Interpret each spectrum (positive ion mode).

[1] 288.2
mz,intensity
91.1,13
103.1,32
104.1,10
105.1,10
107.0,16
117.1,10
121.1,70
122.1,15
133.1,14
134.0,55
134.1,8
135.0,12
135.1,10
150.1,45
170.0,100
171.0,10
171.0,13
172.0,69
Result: The ion is C17H22NO3+. Retention 2.9 min.

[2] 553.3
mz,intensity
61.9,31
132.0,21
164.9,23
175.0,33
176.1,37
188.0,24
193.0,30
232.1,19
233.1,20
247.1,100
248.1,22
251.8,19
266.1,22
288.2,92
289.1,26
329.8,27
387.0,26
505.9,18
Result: Tentatively oxprenolol, C=CCOc1ccccc1OCC(O)CNC(C)C (C15H23NO3, [2M+Na]+). Another ion of the same compound would help confirm this. Retention 3.4 min.

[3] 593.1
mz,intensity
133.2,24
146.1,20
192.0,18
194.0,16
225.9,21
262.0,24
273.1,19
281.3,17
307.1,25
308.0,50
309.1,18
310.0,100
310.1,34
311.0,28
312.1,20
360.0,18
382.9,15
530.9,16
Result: Ion formula probably C20H24Cl2N10NaO6+. Another ion of the same compound would help confirm this. Retention 2.9 min.

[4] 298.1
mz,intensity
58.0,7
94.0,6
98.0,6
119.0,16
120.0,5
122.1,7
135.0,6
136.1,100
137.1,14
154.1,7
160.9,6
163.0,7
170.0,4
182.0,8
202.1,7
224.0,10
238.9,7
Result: Tentatively 5'-methylthioadenosine, CSCC1OC(n2cnc3c(N)ncnc32)C(O)C1O (C11H15N5O3S, [M+H]+). Retention 2.6 min.
Chance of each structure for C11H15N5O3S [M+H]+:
  5'-methylthioadenosine, CSCC1OC(n2cnc3c(N)ncnc32)C(O)C1O, p=0.69
  not listed, p=0.31

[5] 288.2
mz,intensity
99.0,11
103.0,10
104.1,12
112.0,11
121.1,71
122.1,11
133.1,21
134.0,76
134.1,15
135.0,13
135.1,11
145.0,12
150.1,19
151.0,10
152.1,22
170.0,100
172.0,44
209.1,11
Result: Ion formula probably C17H22NO3+. A better scan would help confirm this. Retention 2.9 min.

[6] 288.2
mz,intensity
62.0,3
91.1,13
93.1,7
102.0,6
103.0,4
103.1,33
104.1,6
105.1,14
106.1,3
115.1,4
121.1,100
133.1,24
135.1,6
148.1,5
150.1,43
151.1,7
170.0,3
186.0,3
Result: [M+H]+ of C17H21NO3, probably Ritodrine, CC(NCCc1ccc(O)cc1)C(O)c1ccc(O)cc1. Retention 3.0 min.
Chance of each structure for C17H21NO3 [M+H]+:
  Ritodrine, CC(NCCc1ccc(O)cc1)C(O)c1ccc(O)cc1, p=0.89
  not listed, p=0.11

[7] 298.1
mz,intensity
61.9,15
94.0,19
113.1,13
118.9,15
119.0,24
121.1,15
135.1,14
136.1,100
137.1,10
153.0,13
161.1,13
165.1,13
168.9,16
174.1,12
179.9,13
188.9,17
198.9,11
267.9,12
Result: The ion is C11H16N5O3S+. A better scan would help confirm this. Retention 2.6 min.

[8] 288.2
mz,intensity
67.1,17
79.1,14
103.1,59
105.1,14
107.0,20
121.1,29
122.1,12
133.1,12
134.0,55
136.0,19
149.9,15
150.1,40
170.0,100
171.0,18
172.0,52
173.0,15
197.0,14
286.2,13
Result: Ion formula probably C17H22NO3+. A better scan would help confirm this. Retention 2.8 min.

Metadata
Acquired on: maXis
Dose: 10 µM
Extract: methanol
Run type: standard
Data set: NIH Pharmacologically Active Library
MassIVE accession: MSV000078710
